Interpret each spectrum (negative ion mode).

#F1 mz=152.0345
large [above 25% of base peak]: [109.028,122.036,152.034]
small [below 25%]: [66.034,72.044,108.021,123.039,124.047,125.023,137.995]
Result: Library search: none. No confident formula. Mass differences fit HNCO to 109.028. Small ions: 122.036 C5H4N3O-, 108.021 C4H2N3O-. Energy setting: 27.5.

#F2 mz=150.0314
large [above 25% of base peak]: [136.016,150.031 [C6H4N3O2- (precursor)]]
small [below 25%]: [65.997,107.049,108.021 [C4H2N3O- (loss of C2H2O)],121.029 [C5H3N3O-•],122.037 [C5H4N3O- (loss of CO)],123.008 [C4HN3O2-•],123.018,123.044]
Result: Likely formula C6H5N3O2 ([M-H]-, ion C6H4N3O2-). Energy setting: 27.5.

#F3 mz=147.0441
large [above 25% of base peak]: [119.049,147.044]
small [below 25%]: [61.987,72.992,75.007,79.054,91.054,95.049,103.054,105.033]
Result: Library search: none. No confident formula. Mass differences fit CO to 119.049, C2H2O to 105.033, CO2 to 103.054. Energy setting: 27.5.

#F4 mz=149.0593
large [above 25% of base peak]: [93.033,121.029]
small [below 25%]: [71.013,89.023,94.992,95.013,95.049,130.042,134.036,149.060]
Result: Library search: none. No confident formula. Mass differences fit C2H4 to 121.029, C6H6 to 71.013. Energy setting: 27.5.

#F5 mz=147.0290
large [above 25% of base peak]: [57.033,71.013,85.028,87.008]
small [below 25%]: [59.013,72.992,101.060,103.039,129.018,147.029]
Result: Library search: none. No confident formula. Mass differences fit H2O to 129.018, C2H4O2 to 87.008. Energy setting: 27.5.

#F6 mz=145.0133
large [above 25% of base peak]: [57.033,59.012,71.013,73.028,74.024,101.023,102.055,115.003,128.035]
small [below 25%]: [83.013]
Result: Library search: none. No confident formula. Mass differences fit CH2O to 115.003, CO2 to 101.023, C2H2O3 to 71.013, C3H2O3 to 59.012. Energy setting: 27.5.

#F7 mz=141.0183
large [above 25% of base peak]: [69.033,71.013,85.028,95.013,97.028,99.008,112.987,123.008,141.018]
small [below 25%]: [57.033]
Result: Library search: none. No confident formula. Mass differences fit H2O to 123.008, C2H4 to 112.987, C2H2O to 99.008, CH2O2 to 95.013. Energy setting: 27.5.

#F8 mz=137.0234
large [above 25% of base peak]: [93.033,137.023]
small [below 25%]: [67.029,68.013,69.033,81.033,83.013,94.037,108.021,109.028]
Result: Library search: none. No confident formula. Mass differences fit CO to 109.028, CO2 to 93.033. Small ions: 108.021 C4H2N3O-. Energy setting: 27.5.

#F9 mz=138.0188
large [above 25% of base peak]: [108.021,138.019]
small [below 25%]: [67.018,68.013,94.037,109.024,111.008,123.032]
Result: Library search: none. No confident formula. Mass differences fit HCN to 111.008. Small ions: 108.021 C4H2N3O-. Energy setting: 27.5.

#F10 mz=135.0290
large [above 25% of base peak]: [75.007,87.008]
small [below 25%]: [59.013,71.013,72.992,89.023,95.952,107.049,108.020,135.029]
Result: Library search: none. No confident formula. Mass differences fit C2H4O2 to 75.007, CH2O2 + H2O to 71.013. Energy setting: 27.5.

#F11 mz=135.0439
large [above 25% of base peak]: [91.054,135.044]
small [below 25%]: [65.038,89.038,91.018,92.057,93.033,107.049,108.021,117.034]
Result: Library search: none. No confident formula. Mass differences fit C2H2O to 93.033, CO2 to 91.054. Energy setting: 27.5.

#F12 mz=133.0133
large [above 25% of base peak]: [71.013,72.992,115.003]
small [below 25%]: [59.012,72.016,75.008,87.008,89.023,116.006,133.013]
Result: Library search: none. No confident formula. Mass differences fit H2O to 115.003, C2H4O2 to 72.992. Energy setting: 27.5.

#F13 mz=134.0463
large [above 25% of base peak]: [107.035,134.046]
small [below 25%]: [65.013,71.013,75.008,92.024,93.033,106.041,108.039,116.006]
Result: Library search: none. No confident formula. Mass differences fit HCN to 107.035. Small ions: 107.035 C3H7O4-. Energy setting: 27.5.

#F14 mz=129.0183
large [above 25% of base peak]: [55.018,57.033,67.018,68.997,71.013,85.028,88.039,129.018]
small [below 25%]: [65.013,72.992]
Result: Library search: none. No confident formula. Mass differences fit CO2 to 85.028, C2H4O2 to 68.997, C2H2O3 to 55.018. Energy setting: 27.5.

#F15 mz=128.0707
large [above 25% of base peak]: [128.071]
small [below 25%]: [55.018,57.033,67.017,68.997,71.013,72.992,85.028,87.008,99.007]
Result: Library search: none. No confident formula. Mass differences fit C3H9N to 68.997. Energy setting: 27.5.

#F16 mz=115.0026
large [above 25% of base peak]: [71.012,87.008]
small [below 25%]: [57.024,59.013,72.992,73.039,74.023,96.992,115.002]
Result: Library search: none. No confident formula. Mass differences fit CO to 87.008, CO2 to 71.012. Energy setting: 27.5.

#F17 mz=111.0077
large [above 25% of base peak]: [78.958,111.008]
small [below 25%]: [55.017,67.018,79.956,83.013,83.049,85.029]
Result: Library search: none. No confident formula. Mass differences fit CO to 83.013, CO2 to 67.018. Energy setting: 27.5.

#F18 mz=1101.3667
large [above 25% of base peak]: [309.041 [C17H9O6-],327.051 [C17H11O7-],357.062 [C18H13O8-],609.146 [C27H29O16-]]
small [below 25%]: [133.028,297.040 [C16H9O6-],299.056 [C16H11O6-],429.083 [C21H17O10-],489.104 [C23H21O12-],610.149]
Result: Ion formula probably C49H65O28-. Energy setting: 27.5.

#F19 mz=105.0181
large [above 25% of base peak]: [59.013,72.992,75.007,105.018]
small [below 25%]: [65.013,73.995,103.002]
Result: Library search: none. No confident formula. Mass differences fit CH2O to 75.007, CH4O to 72.992, CH2O2 to 59.013. Energy setting: 27.5.

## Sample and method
Study organism: Artocarpus heterophyllus
MS platform: Q Exactive
Title: Reference metabolome of Artocarpus heterophyllus, several tissues, redundant spectra removed
